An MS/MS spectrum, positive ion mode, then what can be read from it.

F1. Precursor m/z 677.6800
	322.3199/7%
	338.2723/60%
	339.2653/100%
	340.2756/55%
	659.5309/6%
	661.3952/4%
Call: Best ion formula, uncertain: C44H87N2O2+. What was isolated is the M+2 isotope of that ion. Eluted at 13.9 min.

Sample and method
Mass spectrometer: LTQ Velos ETD
This injection: method: lipidomics LC-MS/MS positive mode; run type: pooled QC
Project: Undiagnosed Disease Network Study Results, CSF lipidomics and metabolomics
Tags: metabolomics, lipidomics, rare disease, undiagnosed diseases, cerebrospinal fluid
Repository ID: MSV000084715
